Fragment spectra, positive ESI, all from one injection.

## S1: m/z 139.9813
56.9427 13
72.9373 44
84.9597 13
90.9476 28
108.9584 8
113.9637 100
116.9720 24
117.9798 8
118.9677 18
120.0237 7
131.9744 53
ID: Reads as inorganic or metal-containing ion. Estimated probability 0.80. Retention 0.3 min.

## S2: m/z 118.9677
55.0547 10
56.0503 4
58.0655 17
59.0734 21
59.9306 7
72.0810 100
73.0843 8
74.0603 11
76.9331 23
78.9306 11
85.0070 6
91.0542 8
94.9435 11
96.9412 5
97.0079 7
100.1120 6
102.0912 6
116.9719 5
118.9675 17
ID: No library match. No confident formula. Retention 0.3 min.

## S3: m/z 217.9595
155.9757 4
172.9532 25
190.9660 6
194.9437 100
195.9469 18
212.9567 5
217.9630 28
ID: Reads as inorganic or metal-containing ion. Estimated probability 0.80. Retention 0.8 min.

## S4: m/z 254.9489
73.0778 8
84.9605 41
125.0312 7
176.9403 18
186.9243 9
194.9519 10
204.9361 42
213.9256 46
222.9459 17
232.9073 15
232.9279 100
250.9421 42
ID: Reads as inorganic or metal-containing ion. Estimated probability 0.80. Retention 1.9 min.

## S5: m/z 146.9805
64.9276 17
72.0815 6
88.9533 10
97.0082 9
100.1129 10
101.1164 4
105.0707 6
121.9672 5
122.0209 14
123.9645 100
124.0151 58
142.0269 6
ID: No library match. No confident formula. Retention 2.2 min.

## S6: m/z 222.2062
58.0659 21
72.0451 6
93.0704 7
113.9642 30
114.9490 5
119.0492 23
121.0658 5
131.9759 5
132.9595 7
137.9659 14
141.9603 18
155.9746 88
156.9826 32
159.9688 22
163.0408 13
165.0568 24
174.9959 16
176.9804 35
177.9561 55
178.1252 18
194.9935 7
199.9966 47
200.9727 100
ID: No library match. No confident formula. Retention 2.9 min.

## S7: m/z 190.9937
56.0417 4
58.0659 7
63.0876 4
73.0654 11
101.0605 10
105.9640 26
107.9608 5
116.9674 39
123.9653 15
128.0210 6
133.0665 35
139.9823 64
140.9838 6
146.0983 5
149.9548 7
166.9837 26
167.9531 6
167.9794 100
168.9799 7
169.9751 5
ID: Reads as inorganic or metal-containing ion. Estimated probability 0.80. Retention 3.0 min.

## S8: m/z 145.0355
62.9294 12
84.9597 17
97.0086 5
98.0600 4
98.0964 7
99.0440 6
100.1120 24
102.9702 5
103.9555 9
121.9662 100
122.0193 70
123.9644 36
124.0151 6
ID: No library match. No confident formula. Retention 3.2 min.

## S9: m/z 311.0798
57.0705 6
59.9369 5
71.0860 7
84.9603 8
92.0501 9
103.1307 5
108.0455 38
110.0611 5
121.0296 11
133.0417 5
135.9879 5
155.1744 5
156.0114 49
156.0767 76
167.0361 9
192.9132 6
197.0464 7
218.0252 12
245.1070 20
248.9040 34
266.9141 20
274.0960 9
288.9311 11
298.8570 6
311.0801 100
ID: [M+H]+ of C12H14N4O4S; best candidate, uncertain: Sulfadimethoxine, COc1cc(NS(=O)(=O)c2ccc(N)cc2)nc(OC)n1. Likely class: Benzene and substituted derivatives. Estimated probability 0.55. Retention 3.2 min.
Annotated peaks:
m/z 311.0801 C12H15N4O4S+ precursor
m/z 156.0767 C6H10N3O2+
m/z 156.0114 C6H6NO2S+
m/z 133.0417 C4H9N2OS+
m/z 121.0296 C7H5O2+
m/z 110.0611 C6H8NO+
m/z 108.0455 C6H6NO+
m/z 92.0501 C6H6N+
m/z 71.0860 C5H11+
m/z 57.0705 C4H9+
Ranked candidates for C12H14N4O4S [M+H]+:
Sulfadimethoxine, COc1cc(NS(=O)(=O)c2ccc(N)cc2)nc(OC)n1: 55%
sulphamoprine, COc1cc(OC)nc(NS(=O)(=O)c2ccc(N)cc2)n1: 26%
Sulfadoxine, COc1ncnc(NS(=O)(=O)c2ccc(N)cc2)c1OC: 9%
something else: 10%

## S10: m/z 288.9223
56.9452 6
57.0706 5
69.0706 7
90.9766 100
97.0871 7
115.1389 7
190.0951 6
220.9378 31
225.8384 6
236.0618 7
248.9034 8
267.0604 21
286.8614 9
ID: Reads as inorganic or metal-containing ion. Estimated probability 0.80. Retention 4.1 min.

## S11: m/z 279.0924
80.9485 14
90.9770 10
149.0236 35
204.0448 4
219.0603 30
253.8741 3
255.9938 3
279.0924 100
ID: Ion formula probably C18H16OP+. Retention 4.2 min.

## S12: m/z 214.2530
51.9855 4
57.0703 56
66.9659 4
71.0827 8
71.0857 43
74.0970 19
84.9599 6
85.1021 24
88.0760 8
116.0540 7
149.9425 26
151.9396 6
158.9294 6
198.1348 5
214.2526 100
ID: C14H32N+; most likely C14H31N as [M+H]+. No structure assigned. Likely class: Organonitrogen compounds. Estimated probability 0.85. Retention 4.9 min.
Annotated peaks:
m/z 214.2526 C14H32N+ precursor
m/z 85.1021 C6H13+
m/z 74.0970 C4H12N+
m/z 71.0857 C5H11+
m/z 57.0703 C4H9+

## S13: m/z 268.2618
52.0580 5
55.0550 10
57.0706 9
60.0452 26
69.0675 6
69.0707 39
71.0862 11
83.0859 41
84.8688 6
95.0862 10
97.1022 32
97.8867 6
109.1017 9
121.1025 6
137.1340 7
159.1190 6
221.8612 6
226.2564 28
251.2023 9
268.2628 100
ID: Ion formula C17H34NO+; adduct and structure open. A better scan would help confirm this. Estimated probability 0.95. Retention 4.9 min.
Annotated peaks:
m/z 268.2628 C17H34NO+ precursor
m/z 137.1340 C10H17+
m/z 121.1025 C9H13+
m/z 109.1017 C8H13+
m/z 97.1022 C7H13+
m/z 95.0862 C7H11+
m/z 83.0859 C6H11+
m/z 71.0862 C5H11+
m/z 69.0707 C5H9+
m/z 60.0452 C2H6NO+
m/z 57.0706 C4H9+
m/z 55.0550 C4H7+
Ranked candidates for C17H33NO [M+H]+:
N-[(E)-pentadec-2-enyl]acetamide, CCCCCCCCCCCCC=CCNC(C)=O: 10%
something else: 90%

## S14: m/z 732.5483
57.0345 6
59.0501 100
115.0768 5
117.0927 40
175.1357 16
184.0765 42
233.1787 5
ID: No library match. No confident formula. By mass alone: 117.0927 C6H13O2+, 59.0501 C3H7O+, 57.0345 C3H5O+. Retention 5.0 min.

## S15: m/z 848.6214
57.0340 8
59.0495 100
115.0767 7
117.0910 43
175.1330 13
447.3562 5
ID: Likely CC(O)COC(C)COC(C)COC(C)COC(C)COC(C)COC(C)COC(C)COC(C)COC(C)COC(C)COC(C)COC(C)COC(C)CO (C42H86O15, [M+NH4]+). Likely class: Organooxygen compounds. Estimated probability 0.80. Retention 5.2 min.
Annotated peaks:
m/z 175.1330 C9H19O3+
m/z 117.0910 C6H13O2+
m/z 115.0767 C6H11O2+
m/z 59.0495 C3H7O+
m/z 57.0340 C3H5O+
Ranked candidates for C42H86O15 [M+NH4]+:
CC(O)COC(C)COC(C)COC(C)COC(C)COC(C)COC(C)COC(C)COC(C)COC(C)COC(C)COC(C)COC(C)COC(C)CO: 80%
something else: 20%

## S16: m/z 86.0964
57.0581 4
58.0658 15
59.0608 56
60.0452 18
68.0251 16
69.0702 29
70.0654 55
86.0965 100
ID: C5H12N+; most likely C5H11N as [M+H]+. No structure assigned. Estimated probability 0.97. Retention 5.3 min.
Annotated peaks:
m/z 86.0965 C5H12N+ precursor
m/z 70.0654 C4H8N+
m/z 69.0702 C5H9+
m/z 58.0658 C3H8N+
Ranked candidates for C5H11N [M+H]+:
Cyclopentylamine, NC1CCCC1: 38%
Piperidine, C1CCNCC1: 11%
something else: 51%

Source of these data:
Mass spectrometer: Q-Exactive
Sample: run type: blank
Study: Mouse Fecal Metabolites
